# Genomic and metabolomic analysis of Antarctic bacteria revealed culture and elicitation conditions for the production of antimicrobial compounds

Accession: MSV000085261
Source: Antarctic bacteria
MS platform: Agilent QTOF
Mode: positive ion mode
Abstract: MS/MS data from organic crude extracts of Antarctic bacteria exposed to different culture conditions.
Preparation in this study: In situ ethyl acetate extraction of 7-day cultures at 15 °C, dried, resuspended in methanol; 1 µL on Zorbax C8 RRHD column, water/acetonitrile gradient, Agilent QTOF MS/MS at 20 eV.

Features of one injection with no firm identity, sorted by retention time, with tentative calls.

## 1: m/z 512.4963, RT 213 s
57.0708	45% C4H9+
69.0699	24% C5H9+
70.0643	22% C4H8N+
88.0746	52% C4H10NO+
102.0919	15% C5H12NO+
256.2629	60% C16H34NO+
257.2669	23%
283.2636	100% C18H35O2+
284.2639	25%
311.2885	15%
-> Best ion formula, uncertain: C32H66NO3+. A better scan would help confirm this.

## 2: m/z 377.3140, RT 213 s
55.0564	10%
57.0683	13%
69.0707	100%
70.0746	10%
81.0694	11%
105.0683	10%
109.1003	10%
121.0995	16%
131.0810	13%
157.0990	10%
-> By mass alone: 69.0707 C5H9+, 57.0683 C4H9+. Formula candidates: C23H41N2O2+, score 0.48. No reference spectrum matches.

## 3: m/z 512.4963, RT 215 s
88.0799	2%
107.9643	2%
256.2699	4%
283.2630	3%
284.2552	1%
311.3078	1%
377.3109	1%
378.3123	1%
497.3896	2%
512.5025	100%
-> Composition C32H66NO3+; not identified further. A better scan would help confirm this.

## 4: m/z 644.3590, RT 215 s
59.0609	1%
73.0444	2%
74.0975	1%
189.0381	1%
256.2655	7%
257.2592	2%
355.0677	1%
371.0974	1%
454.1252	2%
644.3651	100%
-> By mass alone: 74.0975 C4H12N+, 59.0609 C2H7N2+. No confident formula. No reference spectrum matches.

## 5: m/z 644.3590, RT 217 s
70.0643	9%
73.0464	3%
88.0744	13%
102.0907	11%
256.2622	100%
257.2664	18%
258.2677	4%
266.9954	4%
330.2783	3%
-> By mass alone: 88.0744 C4H10NO+, 70.0643 C4H8N+. No confident formula. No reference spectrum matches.

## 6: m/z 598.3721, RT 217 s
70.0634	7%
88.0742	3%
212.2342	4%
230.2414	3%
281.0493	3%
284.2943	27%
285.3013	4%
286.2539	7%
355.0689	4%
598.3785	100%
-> By mass alone: 88.0742 C4H10NO+, 70.0634 C4H8N+. No confident formula. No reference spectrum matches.

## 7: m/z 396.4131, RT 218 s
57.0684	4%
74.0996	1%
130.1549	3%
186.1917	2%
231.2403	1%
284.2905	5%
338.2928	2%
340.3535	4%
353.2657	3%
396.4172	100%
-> Losses from the precursor: C4H8 to 340.3535. By mass alone: 57.0684 C4H9+. No confident formula. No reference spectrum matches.

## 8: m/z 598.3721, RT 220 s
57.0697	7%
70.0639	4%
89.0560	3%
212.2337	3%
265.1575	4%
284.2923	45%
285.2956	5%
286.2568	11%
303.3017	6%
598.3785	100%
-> By mass alone: 70.0639 C4H8N+, 57.0697 C4H9+. No confident formula. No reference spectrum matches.

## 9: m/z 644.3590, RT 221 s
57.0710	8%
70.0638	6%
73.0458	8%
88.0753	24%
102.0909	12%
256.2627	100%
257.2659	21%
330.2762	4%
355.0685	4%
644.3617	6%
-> By mass alone: 88.0753 C4H10NO+, 70.0638 C4H8N+, 57.0710 C4H9+. No confident formula. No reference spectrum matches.

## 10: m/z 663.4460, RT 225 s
440.2307	1%
460.0009	1%
495.2599	2% C30H40O4P+
495.2780	2%
496.2570	2%
551.3258	3% C34H48O4P+
607.3860	11% C38H56O4P+ (C4H8 lost)
608.3991	2%
609.4137	2%
663.4547	100% precursor
-> Ion C42H64O4P+, likely [M+H]+ of C42H63O4P; structure open. A better scan would help confirm this.
Candidates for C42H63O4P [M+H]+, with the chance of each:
Tris(2,4-di-tert-butylphenyl)phosphate, CC(C)(C)c1ccc(OP(=O)(Oc2ccc(C(C)(C)C)cc2C(C)(C)C)Oc2ccc(C(C)(C)C)cc2C(C)(C)C)c(C(C)(C)C)c1 0.13
tris(2,6-ditert-butylphenyl) phosphate, CC(C)(C)c1cccc(C(C)(C)C)c1OP(=O)(Oc1c(C(C)(C)C)cccc1C(C)(C)C)Oc1c(C(C)(C)C)cccc1C(C)(C)C 0.03
something else 0.84

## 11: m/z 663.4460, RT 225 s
57.0696	5% C4H9+ from *C(C)(C)C
439.2043	6% C26H32O4P+
495.2646	29% C30H40O4P+
496.2663	6%
551.3282	45% C34H48O4P+
552.3292	37%
607.3890	100% C38H56O4P+ (C4H8 lost)
608.3945	49%
609.3959	8%
663.4549	83% precursor
-> [M+H]+ of C42H63O4P, probably Tris(2,4-di-tert-butylphenyl)phosphate, CC(C)(C)c1ccc(OP(=O)(Oc2ccc(C(C)(C)C)cc2C(C)(C)C)Oc2ccc(C(C)(C)C)cc2C(C)(C)C)c(C(C)(C)C)c1. Likely class: Organic phosphoric acids and derivatives.
Candidates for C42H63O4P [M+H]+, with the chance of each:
Tris(2,4-di-tert-butylphenyl)phosphate, CC(C)(C)c1ccc(OP(=O)(Oc2ccc(C(C)(C)C)cc2C(C)(C)C)Oc2ccc(C(C)(C)C)cc2C(C)(C)C)c(C(C)(C)C)c1 0.88
something else 0.12

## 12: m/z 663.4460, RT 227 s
327.0891	7%
495.2633	40% C30H40O4P+
496.2682	9%
551.3297	49% C34H48O4P+
552.3320	21%
553.3312	7%
607.3909	100% C38H56O4P+ (C4H8 lost)
608.3924	56%
609.4017	8% C38H58O4P+ (C4H6 lost)
663.4550	95% precursor
-> [M+H]+ of C42H63O4P, probably Tris(2,4-di-tert-butylphenyl)phosphate, CC(C)(C)c1ccc(OP(=O)(Oc2ccc(C(C)(C)C)cc2C(C)(C)C)Oc2ccc(C(C)(C)C)cc2C(C)(C)C)c(C(C)(C)C)c1. Likely class: Organic phosphoric acids and derivatives.
Candidates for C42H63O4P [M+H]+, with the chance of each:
Tris(2,4-di-tert-butylphenyl)phosphate, CC(C)(C)c1ccc(OP(=O)(Oc2ccc(C(C)(C)C)cc2C(C)(C)C)Oc2ccc(C(C)(C)C)cc2C(C)(C)C)c(C(C)(C)C)c1 0.88
something else 0.12

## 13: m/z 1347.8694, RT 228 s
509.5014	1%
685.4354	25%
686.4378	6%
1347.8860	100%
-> Composition C84H126NaO8P2+; not identified further. This ion alone may not settle the call.

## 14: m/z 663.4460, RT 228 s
439.2007	10% C26H32O4P+
495.2629	26% C30H40O4P+
496.2681	7%
551.3286	53% C34H48O4P+
552.3276	21%
553.3314	4%
607.3893	100% C38H56O4P+ (C4H8 lost)
608.3950	37%
609.4036	8% C38H58O4P+ (C4H6 lost)
663.4558	94% precursor
-> [M+H]+ of C42H63O4P, probably Tris(2,4-di-tert-butylphenyl)phosphate, CC(C)(C)c1ccc(OP(=O)(Oc2ccc(C(C)(C)C)cc2C(C)(C)C)Oc2ccc(C(C)(C)C)cc2C(C)(C)C)c(C(C)(C)C)c1. Likely class: Organic phosphoric acids and derivatives.
Candidates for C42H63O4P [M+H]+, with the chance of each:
Tris(2,4-di-tert-butylphenyl)phosphate, CC(C)(C)c1ccc(OP(=O)(Oc2ccc(C(C)(C)C)cc2C(C)(C)C)Oc2ccc(C(C)(C)C)cc2C(C)(C)C)c(C(C)(C)C)c1 0.88
something else 0.12

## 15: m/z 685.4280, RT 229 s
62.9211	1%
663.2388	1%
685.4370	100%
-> Composition C42H63NaO4P+; not identified further. This ion alone may not settle the call.
